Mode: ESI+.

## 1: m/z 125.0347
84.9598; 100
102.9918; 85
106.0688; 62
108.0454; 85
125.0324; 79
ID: Ion formula probably C5H5N2O2+. tR 3.6 min.

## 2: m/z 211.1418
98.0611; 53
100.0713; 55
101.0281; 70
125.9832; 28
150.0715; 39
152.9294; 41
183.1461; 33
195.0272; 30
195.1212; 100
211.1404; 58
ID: Mass differences fit CO to 183.1461. tR 1.0 min.

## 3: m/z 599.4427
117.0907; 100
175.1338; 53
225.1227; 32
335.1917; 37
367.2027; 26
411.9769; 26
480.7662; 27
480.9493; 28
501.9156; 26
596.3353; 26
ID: Ion formula probably C30H63O11+. This scan alone may not settle the call. Some main peaks are unassigned, so the spectrum may be mixed. tR 5.2 min.

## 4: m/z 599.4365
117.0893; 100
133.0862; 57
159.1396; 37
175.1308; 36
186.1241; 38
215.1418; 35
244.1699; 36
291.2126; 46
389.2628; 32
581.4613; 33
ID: Ion formula probably C30H63O11+. Some main peaks are unassigned, so the spectrum may be mixed. tR 7.8 min.

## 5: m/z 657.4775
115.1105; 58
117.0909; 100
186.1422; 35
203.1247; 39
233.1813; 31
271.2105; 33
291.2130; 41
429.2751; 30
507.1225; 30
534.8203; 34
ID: Ion formula probably C33H69O12+. This spectrum alone may not be enough to confirm it. Some main peaks are unassigned, so the spectrum may be mixed. tR 8.1 min.

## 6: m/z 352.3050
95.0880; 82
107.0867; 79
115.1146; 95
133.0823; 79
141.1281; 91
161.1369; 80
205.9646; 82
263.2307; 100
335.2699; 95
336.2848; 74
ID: Ion formula probably C18H42NO5+. Another ion of the same compound would help confirm this. Some main peaks are unassigned, so the spectrum may be mixed. tR 5.8 min.

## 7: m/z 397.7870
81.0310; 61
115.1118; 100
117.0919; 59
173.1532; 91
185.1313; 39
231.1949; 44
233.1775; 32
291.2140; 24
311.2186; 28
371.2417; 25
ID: Small ions: 117.0919 C6H13O2+. tR 7.6 min.

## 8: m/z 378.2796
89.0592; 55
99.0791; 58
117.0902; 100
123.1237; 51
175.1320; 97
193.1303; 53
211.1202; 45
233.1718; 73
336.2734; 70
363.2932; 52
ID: Small ions: 89.0592 C4H9O2+. Often a marker: 89.0592 (polyethylene glycol unit); isomers are possible. tR 7.0 min.

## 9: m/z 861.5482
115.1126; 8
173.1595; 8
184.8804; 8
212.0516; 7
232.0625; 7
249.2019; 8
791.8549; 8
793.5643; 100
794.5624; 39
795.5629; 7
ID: Small ions: 115.1126 C7H15O+. tR 7.7 min.

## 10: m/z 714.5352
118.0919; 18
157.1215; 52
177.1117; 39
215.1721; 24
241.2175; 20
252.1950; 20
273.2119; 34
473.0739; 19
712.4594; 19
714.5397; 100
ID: Unknown. tR 6.7 min.

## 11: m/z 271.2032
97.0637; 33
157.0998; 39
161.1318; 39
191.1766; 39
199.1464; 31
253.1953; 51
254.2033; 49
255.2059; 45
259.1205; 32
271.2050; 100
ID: The ion is C19H27O+. This scan alone may not settle the call. tR 5.1 min.

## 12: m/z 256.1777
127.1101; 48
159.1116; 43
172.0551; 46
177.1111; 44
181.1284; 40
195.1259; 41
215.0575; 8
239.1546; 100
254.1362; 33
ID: Ion formula probably C10H26NO6+. This scan alone may not settle the call. tR 1.0 min.

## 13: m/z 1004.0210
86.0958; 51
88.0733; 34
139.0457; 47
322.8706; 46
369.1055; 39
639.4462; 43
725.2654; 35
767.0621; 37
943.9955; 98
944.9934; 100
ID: Mass differences fit C2H4O2 to 943.9955. Small ions: 86.0958 C5H12N+. Often a marker: 86.0958 (leucine or isoleucine immonium); isomers are possible. tR 2.2 min.

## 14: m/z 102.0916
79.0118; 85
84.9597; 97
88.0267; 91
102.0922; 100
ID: Ion formula probably C5H12NO+. Some main peaks are unassigned, so the spectrum may be mixed. tR 1.8 min.

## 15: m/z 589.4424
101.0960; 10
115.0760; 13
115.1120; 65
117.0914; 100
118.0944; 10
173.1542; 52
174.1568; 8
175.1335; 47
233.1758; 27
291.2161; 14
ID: Formula candidates: C31H61N2O8+, score 0.23; C36H61O6+, score 0.12. tR 9.0 min.

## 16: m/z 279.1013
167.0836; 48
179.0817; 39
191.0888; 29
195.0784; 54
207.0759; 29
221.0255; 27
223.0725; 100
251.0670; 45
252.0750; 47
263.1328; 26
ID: Formula candidates: C11H20O6P+, score 0.10. tR 6.0 min.

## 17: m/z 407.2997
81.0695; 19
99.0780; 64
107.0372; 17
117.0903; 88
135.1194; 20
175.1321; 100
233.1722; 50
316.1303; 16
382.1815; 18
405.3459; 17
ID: Ion formula probably C21H43O7+. Some main peaks are unassigned, so the spectrum may be mixed. tR 7.3 min.

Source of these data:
Organism or sample type: Homo sapiens
Mass spectrometer: maXis
Treatment: common beauty products applied
Time: week 4
Material: skin swab, Armpit
Clinical group: healthy
Method: C18 positive ESI, maXis Q-TOF
Dataset: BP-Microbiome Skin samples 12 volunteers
